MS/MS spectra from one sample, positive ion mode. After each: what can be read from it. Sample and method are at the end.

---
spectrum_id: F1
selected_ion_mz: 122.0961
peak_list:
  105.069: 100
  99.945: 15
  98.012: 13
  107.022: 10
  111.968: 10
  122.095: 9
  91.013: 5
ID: The ion is C8H12N+. A better scan would help confirm this. (p = 0.97). RT 104 s.
Annotated peaks: 122.095 precursor | 105.069 C8H9+ (loss of NH3)

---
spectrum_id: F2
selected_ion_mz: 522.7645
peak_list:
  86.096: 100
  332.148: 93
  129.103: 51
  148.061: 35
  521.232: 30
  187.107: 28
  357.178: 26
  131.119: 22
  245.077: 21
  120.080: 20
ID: Low-mass fragments fit 129.103 C6H13N2O+, 120.080 C8H10N+, 86.096 C5H12N+. RT 128 s.

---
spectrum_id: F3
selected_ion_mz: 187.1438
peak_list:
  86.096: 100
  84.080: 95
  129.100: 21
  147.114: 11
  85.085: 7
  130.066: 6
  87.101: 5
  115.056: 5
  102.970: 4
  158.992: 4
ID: The ion is C9H19N2O2+. A better scan would help confirm this. (p = 0.97). RT 136 s.
Annotated peaks: 86.096 C5H12N+ | 84.080 C5H10N+

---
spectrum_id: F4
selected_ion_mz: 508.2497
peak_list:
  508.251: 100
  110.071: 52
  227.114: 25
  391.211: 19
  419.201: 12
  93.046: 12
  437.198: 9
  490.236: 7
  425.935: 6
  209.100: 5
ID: Likely formula C22H33N7O7 ([M+H]+, ion C22H34N7O7+). A better scan would help confirm this. (p = 0.75). RT 124 s.
Annotated peaks: 508.251 precursor | 490.236 C22H32N7O6+ (loss of H2O) | 437.198 C18H27N7O6+• | 419.201 C19H27N6O5+ (loss of C3H7NO2) | 227.114 C9H15N4O3+ | 110.071 C5H8N3+ | 93.046 C5H5N2+

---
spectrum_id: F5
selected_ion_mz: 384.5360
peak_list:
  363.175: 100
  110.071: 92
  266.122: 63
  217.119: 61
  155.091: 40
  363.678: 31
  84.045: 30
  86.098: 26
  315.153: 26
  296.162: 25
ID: Low-mass fragments fit 84.045 C4H6NO+. RT 130 s.

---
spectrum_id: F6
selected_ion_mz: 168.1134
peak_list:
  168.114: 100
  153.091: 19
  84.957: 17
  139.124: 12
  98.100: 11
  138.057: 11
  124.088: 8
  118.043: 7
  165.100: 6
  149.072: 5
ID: The ion is C8H14N3O+. A better scan would help confirm this. RT 77 s.

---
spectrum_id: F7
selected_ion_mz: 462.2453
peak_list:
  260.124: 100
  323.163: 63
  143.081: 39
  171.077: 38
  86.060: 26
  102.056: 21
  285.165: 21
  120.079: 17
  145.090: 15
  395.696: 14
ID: Low-mass fragments fit 102.056 C4H8NO2+, 86.060 C4H8NO+. RT 127 s.

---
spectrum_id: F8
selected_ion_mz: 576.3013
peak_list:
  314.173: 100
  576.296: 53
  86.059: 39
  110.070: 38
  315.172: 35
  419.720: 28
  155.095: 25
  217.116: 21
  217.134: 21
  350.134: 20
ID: Best ion formula, uncertain: C28H42N5O8+. A better scan would help confirm this. (p = 0.65). RT 131 s.
Annotated peaks: 576.296 precursor | 350.134 C16H20N3O6+ | 314.173 C19H24NO3+ | 217.134 C13H17N2O+ | 110.070 C5H8N3+ | 86.059 C4H8NO+

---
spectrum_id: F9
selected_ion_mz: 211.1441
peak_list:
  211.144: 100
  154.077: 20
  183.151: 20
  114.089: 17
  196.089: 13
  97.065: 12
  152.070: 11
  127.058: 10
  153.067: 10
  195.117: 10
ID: The ion is C11H19N2O2+. RT 107 s.

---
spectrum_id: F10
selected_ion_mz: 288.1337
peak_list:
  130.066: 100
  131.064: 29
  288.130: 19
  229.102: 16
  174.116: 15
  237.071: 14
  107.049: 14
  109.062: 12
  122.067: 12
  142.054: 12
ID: Best ion formula, uncertain: C15H18N3O3+. RT 125 s.

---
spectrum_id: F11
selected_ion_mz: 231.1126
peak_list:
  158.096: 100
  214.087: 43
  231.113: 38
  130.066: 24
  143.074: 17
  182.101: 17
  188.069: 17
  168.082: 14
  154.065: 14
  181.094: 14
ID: [M+H]+ of C13H14N2O2, probably Tetrahydroharman-3-carboxylic acid, CC1NC(C(=O)O)Cc2c1[nH]c1ccccc21. A better scan would help confirm this. (p = 0.80). RT 131 s.
Annotated peaks: 231.113 precursor | 188.069 C11H10NO2+ (loss of C2H5N) | 158.096 C11H12N+ (loss of C2H3NO2) | 154.065 C11H8N+ (loss of C2H7NO2)
Candidates for C13H14N2O2 [M+H]+, with the chance of each: Tetrahydroharman-3-carboxylic acid, CC1NC(C(=O)O)Cc2c1[nH]c1ccccc21, p=0.80 | something else, p=0.20

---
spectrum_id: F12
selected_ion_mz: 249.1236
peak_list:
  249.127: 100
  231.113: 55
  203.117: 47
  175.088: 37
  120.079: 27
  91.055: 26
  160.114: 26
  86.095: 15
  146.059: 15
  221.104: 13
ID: Precursor loses H2O to 231.113, CH2O2 to 203.117. Low-mass fragments fit 91.055 C7H7+, 86.095 C5H12N+. RT 86 s.

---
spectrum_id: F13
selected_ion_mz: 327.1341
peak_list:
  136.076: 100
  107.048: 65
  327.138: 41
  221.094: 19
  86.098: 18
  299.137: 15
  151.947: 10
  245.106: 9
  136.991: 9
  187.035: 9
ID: Likely formula C18H18N2O4 ([M+H]+, ion C18H19N2O4+). (p = 0.87). RT 112 s.
Annotated peaks: 299.137 C17H19N2O3+ (loss of CO) | 245.106 C17H13N2+ (loss of CH6O4) | 136.076 C8H10NO+ | 107.048 C7H7O+
Candidates for C18H18N2O4 [M+H]+, with the chance of each: O=C1NC(Cc2ccc(O)cc2)C(=O)NC1Cc1ccc(O)cc1, p=0.49 | something else, p=0.51

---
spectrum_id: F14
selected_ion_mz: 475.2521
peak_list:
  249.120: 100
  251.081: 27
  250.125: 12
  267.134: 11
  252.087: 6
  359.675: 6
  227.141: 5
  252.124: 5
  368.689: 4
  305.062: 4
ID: The ion is C22H36N4NaO6+. A better scan would help confirm this. (p = 0.92). RT 109 s.
Annotated peaks: 252.124 C13H18NO4+ | 252.087 C12H14NO5+

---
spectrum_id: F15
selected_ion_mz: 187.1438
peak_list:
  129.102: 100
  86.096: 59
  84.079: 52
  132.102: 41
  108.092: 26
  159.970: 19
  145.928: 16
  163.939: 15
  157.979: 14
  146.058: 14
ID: Likely formula C9H18N2O2 ([M+H]+, ion C9H19N2O2+). Likely class: Carboxylic acids and derivatives. (p = 0.89). RT 80 s.
Annotated peaks: 132.102 C6H14NO2+ (loss of C3H5N) | 129.102 C6H13N2O+ (loss of C3H6O) | 86.096 C5H12N+ | 84.079 C5H10N+

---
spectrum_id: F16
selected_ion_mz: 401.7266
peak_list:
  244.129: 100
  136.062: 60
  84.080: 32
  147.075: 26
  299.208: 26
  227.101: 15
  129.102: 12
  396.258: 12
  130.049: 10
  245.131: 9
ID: Low-mass fragments fit 147.075 C5H11N2O3+, 84.080 C5H10N+. RT 132 s.

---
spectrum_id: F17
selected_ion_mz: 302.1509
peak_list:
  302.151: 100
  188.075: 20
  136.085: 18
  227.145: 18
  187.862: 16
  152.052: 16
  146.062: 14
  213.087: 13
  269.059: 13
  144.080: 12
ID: Best ion formula, uncertain: C16H20N3O3+. A better scan would help confirm this. RT 111 s.

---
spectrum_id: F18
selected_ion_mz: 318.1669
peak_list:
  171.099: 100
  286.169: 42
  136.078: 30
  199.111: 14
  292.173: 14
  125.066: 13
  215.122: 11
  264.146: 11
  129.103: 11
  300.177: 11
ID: Best ion formula, uncertain: C13H24N3O6+. A better scan would help confirm this. RT 105 s.

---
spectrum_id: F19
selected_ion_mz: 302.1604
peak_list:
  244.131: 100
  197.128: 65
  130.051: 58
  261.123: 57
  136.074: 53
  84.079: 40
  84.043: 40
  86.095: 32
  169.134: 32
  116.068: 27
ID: Low-mass fragments fit 169.134 C9H17N2O+, 86.095 C5H12N+. Ranked ion formulas (unconfirmed): C15H20N5O2+, score 0.10. RT 137 s.

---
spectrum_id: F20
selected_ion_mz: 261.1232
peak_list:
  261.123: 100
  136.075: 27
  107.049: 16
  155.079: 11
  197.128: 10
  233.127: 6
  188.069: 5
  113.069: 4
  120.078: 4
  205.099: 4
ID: Likely cyclo(tyrosyl-prolyl), O=C1NC(Cc2ccc(O)cc2)C(=O)N2CCCC12 or a close isomer (C14H16N2O3, [M+H]+). Likely class: Carboxylic acids and derivatives. (p = 0.87). RT 83 s.
Annotated peaks: 261.123 precursor | 233.127 C13H17N2O2+ (loss of CO) | 188.069 C11H10NO2+ (loss of C3H7NO) | 136.075 C8H10NO+ | 107.049 C7H7O+
Candidates for C14H16N2O3 [M+H]+, with the chance of each: cyclo(tyrosyl-prolyl), O=C1NC(Cc2ccc(O)cc2)C(=O)N2CCCC12, p=0.87 | something else, p=0.13

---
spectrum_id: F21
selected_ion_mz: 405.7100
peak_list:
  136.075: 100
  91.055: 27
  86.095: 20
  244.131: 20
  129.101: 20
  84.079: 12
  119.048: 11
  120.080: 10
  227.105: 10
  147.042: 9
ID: Low-mass fragments fit 120.080 C8H10N+, 91.055 C7H7+, 86.095 C5H12N+. RT 135 s.

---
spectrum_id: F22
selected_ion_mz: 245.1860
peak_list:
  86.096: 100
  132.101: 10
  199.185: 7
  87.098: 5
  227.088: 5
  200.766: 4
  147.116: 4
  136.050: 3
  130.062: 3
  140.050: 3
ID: Tentatively Leucylleucine, CC(C)CC(N)C(=O)NC(CC(C)C)C(=O)O or a related isomer (C12H24N2O3, [M+H]+). A better scan would help confirm this. (p = 0.59). RT 125 s.
Annotated peaks: 147.116 C11H15+ (loss of CH10N2O3) | 132.101 C6H14NO2+ | 86.096 C5H12N+
Candidates for C12H24N2O3 [M+H]+, with the chance of each: Leucylleucine, CC(C)CC(N)C(=O)NC(CC(C)C)C(=O)O, p=0.14 | H-Leu-Ile-OH, CCC(C)C(NC(=O)C(N)CC(C)C)C(=O)O, p=0.05 | H-Ile-Leu-OH, CCC(C)C(N)C(=O)NC(CC(C)C)C(=O)O, p=0.03 | something else, p=0.78

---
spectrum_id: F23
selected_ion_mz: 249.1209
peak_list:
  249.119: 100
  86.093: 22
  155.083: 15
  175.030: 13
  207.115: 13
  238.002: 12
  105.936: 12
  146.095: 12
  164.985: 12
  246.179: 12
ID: The ion is C11H18N2NaO3+. Another ion of the same compound would help confirm this. RT 122 s.

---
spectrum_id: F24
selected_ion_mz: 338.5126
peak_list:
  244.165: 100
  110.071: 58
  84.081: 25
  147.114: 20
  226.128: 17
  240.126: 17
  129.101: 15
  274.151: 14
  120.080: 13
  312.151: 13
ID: Low-mass fragments fit 84.081 C5H10N+. RT 135 s.

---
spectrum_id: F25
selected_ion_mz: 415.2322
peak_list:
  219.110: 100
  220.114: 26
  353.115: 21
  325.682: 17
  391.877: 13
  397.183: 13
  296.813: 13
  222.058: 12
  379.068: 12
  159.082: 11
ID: The ion is C20H32N4NaO4+. Another ion of the same compound would help confirm this. RT 94 s.

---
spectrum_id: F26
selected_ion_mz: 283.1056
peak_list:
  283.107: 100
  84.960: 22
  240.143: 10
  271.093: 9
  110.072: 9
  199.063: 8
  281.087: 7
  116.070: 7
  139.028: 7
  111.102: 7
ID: Low-mass fragments fit 116.070 C5H10NO2+. RT 93 s.

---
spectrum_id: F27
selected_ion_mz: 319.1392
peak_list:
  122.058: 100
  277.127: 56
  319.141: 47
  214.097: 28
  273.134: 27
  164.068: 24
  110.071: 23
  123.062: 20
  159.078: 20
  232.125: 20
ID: Likely formula C15H18N4O4 ([M+H]+, ion C15H19N4O4+). A better scan would help confirm this. (p = 0.74). RT 75 s.
Annotated peaks: 319.141 precursor | 277.127 C13H17N4O3+ (loss of C2H2O) | 273.134 C14H17N4O2+ (loss of CH2O2) | 214.097 C12H12N3O+ | 164.068 C7H8N4O+• | 159.078 C9H9N3+• | 110.071 C5H8N3+

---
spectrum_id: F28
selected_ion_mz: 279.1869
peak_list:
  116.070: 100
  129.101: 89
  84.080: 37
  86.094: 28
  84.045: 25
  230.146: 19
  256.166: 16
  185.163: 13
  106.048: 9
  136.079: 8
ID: Best ion formula, uncertain: C19H23N2+. A better scan would help confirm this. Much of the strong signal is not assigned to this ion. RT 134 s.

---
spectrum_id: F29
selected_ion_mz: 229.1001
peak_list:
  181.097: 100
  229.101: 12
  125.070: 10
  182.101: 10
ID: Tentatively cyclo(methionylpropyl), CSCCC1NC(=O)C2CCCN2C1=O or a related isomer (C10H16N2O2S, [M+H]+). (p = 0.60). RT 130 s.
Annotated peaks: 229.101 precursor | 181.097 C9H13N2O2+ (loss of CH4S) | 125.070 C6H9N2O+
Candidates for C10H16N2O2S [M+H]+, with the chance of each: cyclo(methionylpropyl), CSCCC1NC(=O)C2CCCN2C1=O, p=0.60 | something else, p=0.40

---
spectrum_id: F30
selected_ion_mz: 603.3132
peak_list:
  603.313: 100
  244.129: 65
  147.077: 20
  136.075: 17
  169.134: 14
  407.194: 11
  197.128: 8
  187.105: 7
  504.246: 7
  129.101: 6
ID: Likely CC(C)C(N)C(=O)N1CCCC1C(=O)NC(Cc1ccc(O)cc1)C(=O)N1CCCC1C(=O)NC(CCC(N)=O)C(=O)O or a close isomer (C29H42N6O8, [M+H]+). (p = 0.74). RT 137 s.
Annotated peaks: 603.313 precursor | 504.246 C24H34N5O7+ (loss of C5H9NO) | 244.129 C10H18N3O4+ | 197.128 C10H17N2O2+ | 169.134 C9H17N2O+ | 147.077 C5H11N2O3+ | 136.075 C8H10NO+ | 129.101 C6H13N2O+
Candidates for C29H42N6O8 [M+H]+, with the chance of each: CC(C)C(N)C(=O)N1CCCC1C(=O)NC(Cc1ccc(O)cc1)C(=O)N1CCCC1C(=O)NC(CCC(N)=O)C(=O)O, p=0.74 | something else, p=0.26

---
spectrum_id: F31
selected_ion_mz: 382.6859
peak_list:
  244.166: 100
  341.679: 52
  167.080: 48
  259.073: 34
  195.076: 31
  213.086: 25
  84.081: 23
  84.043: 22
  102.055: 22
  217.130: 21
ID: Low-mass fragments fit 102.055 C4H8NO2+, 84.081 C5H10N+. RT 135 s.

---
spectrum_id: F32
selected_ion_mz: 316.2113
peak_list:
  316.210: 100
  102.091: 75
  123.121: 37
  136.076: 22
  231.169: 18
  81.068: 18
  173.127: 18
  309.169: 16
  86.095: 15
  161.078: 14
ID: The ion is C16H30NO5+. A better scan would help confirm this. RT 127 s.

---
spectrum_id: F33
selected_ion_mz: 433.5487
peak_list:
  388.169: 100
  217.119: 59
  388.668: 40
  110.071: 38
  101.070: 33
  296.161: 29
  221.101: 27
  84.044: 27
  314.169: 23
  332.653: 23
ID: Low-mass fragments fit 101.070 C4H9N2O+, 84.044 C4H6NO+. RT 132 s.

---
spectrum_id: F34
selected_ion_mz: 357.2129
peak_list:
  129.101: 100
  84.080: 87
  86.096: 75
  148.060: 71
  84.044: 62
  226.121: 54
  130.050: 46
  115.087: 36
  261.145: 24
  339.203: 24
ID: Best ion formula, uncertain: C16H29N4O5+. (p = 0.62). RT 138 s.
Annotated peaks: 339.203 C16H27N4O4+ (loss of H2O) | 261.145 C11H21N2O5+ (loss of C5H8N2) | 226.121 C15H16NO+ | 148.060 C5H10NO4+ | 130.050 C5H8NO3+ | 129.101 C6H13N2O+ | 115.087 C5H11N2O+ | 86.096 C5H12N+ | 84.080 C5H10N+ | 84.044 C4H6NO+

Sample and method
Species named by the depositors: Homo sapiens
Mass spectrometer: maXis
Extract: SPE, 100% methanol elution
Setting: anaerobic
Strain: Parvimonas sp. F0139
Medium: reinforced clostridial medium
Material: culture supernatant
Method: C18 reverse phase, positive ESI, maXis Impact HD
Study: HMP cultures full set
